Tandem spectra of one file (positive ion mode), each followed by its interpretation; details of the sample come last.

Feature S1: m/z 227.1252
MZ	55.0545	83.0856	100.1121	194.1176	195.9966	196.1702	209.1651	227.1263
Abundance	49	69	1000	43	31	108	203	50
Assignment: Low-mass fragments fit 83.0856 C6H11+.

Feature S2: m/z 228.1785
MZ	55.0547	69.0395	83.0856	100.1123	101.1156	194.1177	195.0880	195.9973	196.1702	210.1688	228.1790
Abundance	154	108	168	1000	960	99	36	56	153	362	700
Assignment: Precursor loses H2O to 210.1688. Low-mass fragments fit 100.1123 C6H14N+, 83.0856 C6H11+, 55.0547 C4H7+.

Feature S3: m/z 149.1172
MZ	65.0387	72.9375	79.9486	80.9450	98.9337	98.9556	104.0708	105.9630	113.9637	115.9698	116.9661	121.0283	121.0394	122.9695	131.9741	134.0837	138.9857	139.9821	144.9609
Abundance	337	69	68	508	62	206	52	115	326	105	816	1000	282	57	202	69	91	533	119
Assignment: Low-mass fragments fit 104.0708 C4H10NO2+.

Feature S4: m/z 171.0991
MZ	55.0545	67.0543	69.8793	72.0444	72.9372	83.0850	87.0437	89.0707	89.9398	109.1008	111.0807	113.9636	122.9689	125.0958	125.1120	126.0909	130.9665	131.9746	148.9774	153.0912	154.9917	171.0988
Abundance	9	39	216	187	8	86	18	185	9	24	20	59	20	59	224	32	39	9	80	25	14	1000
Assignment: Low-mass fragments fit 83.0850 C6H11+.

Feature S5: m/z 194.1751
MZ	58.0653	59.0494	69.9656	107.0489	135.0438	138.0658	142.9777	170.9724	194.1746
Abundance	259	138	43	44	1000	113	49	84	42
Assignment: No confident match or formula.

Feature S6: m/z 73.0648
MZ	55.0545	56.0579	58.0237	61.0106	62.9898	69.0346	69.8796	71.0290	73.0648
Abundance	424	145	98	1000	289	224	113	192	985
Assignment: C4H9O+; most likely C4H8O as [M+H]+. No structure assigned.

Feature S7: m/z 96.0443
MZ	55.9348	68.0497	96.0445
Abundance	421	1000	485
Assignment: C5H6NO+; most likely C5H5NO as [M+H]+. No structure assigned. Estimated probability 0.89.
Candidates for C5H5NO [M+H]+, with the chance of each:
  1H-Pyrrole-2-carbaldehyde, O=Cc1ccc[nH]1 0.14
  something else 0.86
Fragment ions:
  68.0497 C4H6N+ loss of CO
  96.0445 C5H6NO+ precursor

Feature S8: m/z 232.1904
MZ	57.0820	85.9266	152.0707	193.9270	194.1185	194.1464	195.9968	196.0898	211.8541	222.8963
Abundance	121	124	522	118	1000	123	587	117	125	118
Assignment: Tentative composition C12H26NO3+. Some main peaks are unassigned, so the spectrum may be mixed.

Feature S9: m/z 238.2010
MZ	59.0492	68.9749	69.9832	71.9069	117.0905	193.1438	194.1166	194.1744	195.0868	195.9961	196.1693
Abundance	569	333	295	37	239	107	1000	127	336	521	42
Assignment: Tentative composition C11H28NO4+. This spectrum alone may not be enough to confirm it. Some main peaks are unassigned, so the spectrum may be mixed.

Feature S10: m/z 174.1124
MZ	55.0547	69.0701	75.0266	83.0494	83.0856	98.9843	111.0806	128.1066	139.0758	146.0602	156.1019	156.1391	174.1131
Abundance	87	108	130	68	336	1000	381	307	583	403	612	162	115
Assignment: C8H16NO3+; most likely C8H15NO3 as [M+H]+. No structure assigned. Estimated probability 0.87.
Fragment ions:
  55.0547 C4H7+
  69.0701 C5H9+
  83.0494 C5H7O+ loss of C3H9NO2
  83.0856 C6H11+ loss of C2H5NO3
  111.0806 C7H11O+ loss of CH5NO2
  128.1066 C7H14NO+ loss of CH2O2
  139.0758 C8H11O2+ loss of H2O + NH3
  156.1019 C8H14NO2+ loss of H2O
  174.1131 C8H16NO3+ precursor

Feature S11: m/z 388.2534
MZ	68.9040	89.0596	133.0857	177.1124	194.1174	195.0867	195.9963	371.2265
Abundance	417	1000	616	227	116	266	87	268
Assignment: [M+NH4]+ of C16H34O9, probably Octaethylene glycol, OCCOCCOCCOCCOCCOCCOCCOCCO. Likely class: Organooxygen compounds. Estimated probability 0.87.
Candidates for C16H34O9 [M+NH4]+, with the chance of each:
  Octaethylene glycol, OCCOCCOCCOCCOCCOCCOCCOCCO 0.87
  something else 0.13
Fragment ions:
  89.0596 C4H9O2+ (piece *CCOCCO)
  133.0857 C6H13O3+ (piece *CCOCCOCCO)
  177.1124 C8H17O4+ (piece *CCOCCOCCOCCO)
  194.1174 C11H16NO2+
  195.0867 C7H15O6+
  371.2265 C16H35O9+ loss of NH3

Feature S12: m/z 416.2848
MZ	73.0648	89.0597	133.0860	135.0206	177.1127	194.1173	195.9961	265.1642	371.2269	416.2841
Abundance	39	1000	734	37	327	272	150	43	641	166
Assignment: Tentative composition C18H42NO9+. Likely class: Organooxygen compounds. Estimated probability 0.84.
Fragment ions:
  89.0597 C4H9O2+
  133.0860 C6H13O3+
  177.1127 C8H17O4+
  194.1173 C11H16NO2+
  371.2269 C16H35O9+ loss of C2H7N
  416.2841 C18H42NO9+ precursor

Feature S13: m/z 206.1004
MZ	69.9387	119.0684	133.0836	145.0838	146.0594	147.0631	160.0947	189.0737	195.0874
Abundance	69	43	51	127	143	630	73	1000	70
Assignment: Reads as magnesium adduct ion (MgC8H17NO2Na+). Estimated probability 0.74.

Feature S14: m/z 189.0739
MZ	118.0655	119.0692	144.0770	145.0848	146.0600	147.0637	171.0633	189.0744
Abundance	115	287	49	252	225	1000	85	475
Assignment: Reads as siloxane background ion. Estimated probability 0.95.

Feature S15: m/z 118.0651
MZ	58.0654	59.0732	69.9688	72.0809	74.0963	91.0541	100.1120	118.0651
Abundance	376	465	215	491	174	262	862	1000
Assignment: Ion formula C8H8N+; adduct and structure open. Some main peaks are unassigned, so the spectrum may be mixed.

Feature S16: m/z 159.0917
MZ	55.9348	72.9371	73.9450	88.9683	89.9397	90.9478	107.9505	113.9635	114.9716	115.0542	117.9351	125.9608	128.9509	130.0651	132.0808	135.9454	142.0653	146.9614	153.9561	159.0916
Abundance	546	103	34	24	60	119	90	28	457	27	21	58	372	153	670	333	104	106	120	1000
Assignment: Ion formula C10H11N2+; adduct and structure open. Some main peaks are unassigned, so the spectrum may be mixed.

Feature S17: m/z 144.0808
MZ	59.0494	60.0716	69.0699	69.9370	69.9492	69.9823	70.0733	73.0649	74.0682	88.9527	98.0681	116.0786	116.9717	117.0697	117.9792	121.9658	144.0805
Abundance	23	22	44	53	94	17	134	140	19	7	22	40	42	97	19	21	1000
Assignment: Precursor loses HCN to 117.0697. Low-mass fragments fit 117.0697 C9H9+.

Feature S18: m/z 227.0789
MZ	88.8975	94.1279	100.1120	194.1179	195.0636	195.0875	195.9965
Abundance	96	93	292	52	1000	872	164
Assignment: Tentative composition C11H12N2NaO2+. This spectrum alone may not be enough to confirm it.

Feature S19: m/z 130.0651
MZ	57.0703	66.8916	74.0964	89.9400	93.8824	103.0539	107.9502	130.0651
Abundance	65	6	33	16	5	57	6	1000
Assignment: Tentative composition C9H8N+.

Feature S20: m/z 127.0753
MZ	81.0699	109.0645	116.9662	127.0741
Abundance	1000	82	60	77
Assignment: C7H11O2+; most likely C7H10O2 as [M+H]+. No structure assigned. Estimated probability 0.88.
Candidates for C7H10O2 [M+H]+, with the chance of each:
  1-Cyclohexene-1-carboxylic acid, O=C(O)C1=CCCCC1 0.20
  something else 0.80
Fragment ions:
  81.0699 C6H9+ loss of CH2O2
  109.0645 C7H9O+ loss of H2O
  127.0741 C7H11O2+ precursor

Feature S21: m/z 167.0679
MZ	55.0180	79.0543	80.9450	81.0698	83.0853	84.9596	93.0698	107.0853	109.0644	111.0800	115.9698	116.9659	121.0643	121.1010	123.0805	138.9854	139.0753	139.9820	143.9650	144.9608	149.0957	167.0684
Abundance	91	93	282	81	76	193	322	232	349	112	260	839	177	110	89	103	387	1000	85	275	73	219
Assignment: Low-mass fragments fit 83.0853 C6H11+, 81.0698 C6H9+, 55.0180 C3H3O+.

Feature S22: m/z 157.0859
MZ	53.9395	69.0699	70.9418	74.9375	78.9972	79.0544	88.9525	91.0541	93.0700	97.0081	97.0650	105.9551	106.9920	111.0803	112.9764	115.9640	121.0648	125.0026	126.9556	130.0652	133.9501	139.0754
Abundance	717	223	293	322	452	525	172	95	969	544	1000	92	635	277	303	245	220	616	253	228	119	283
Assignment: Tentative composition C8H13O3+. Some main peaks are unassigned, so the spectrum may be mixed.
